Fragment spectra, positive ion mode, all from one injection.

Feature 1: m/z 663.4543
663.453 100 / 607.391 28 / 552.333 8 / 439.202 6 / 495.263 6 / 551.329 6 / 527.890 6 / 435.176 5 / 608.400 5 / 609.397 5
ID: [M+H]+ of C42H63O4P; a weak lead is Tris(2,4-di-tert-butylphenyl)phosphate, CC(C)(C)c1ccc(OP(=O)(Oc2ccc(C(C)(C)C)cc2C(C)(C)C)Oc2ccc(C(C)(C)C)cc2C(C)(C)C)c(C(C)(C)C)c1 or something close to it. tR 759 s.
Candidates for C42H63O4P [M+H]+, with the chance of each: Tris(2,4-di-tert-butylphenyl)phosphate, CC(C)(C)c1ccc(OP(=O)(Oc2ccc(C(C)(C)C)cc2C(C)(C)C)Oc2ccc(C(C)(C)C)cc2C(C)(C)C)c(C(C)(C)C)c1, p=15%; none of these, p=85%
Annotated peaks: 439.202 C26H32O4P+; 495.263 C30H40O4P+ loss of C12H24; 551.329 C34H48O4P+ loss of C8H16; 607.391 C38H56O4P+ loss of C4H8; 608.400 C38H57O4P+•; 663.453 C42H64O4P+ (precursor)

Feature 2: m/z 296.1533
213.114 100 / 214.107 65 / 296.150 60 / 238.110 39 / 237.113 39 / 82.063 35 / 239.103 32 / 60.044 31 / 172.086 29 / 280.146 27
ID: Low-mass fragments fit 60.044 C2H6NO+. tR 798 s.

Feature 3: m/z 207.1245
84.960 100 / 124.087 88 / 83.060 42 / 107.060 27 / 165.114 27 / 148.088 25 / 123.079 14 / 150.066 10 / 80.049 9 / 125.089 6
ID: Ion formula C10H15N4O+; adduct and structure open. tR 825 s.
Annotated peaks: 80.049 C5H6N+ loss of C5H9N3O; 83.060 C4H7N2+ loss of C6H8N2O; 107.060 C6H7N2+ loss of C4H8N2O; 123.079 C6H9N3+•; 124.087 C6H10N3+ loss of C4H5NO; 150.066 C7H8N3O+ loss of C3H7N; 165.114 C8H13N4+ loss of C2H2O

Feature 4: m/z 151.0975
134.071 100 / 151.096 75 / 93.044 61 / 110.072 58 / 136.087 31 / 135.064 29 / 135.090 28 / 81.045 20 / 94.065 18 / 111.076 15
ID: Ion formula probably C7H11N4+. tR 829 s.
Annotated peaks: 81.045 C4H5N2+ loss of C3H6N2; 93.044 C5H5N2+ loss of C2H6N2; 94.065 C6H8N+ loss of CH3N3; 110.072 C5H8N3+ loss of C2H3N; 134.071 C7H8N3+ loss of NH3; 151.096 C7H11N4+ (precursor)

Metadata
Run type: pooled QC
Method: lipidomics CSH positive MS/MS
Dataset: Metabolomics Workbench ST000354 - GNPS - Metabolite comparison of mouse gastric tissue and glands
Keywords: Metabolomics Workbench, ST000354
Repository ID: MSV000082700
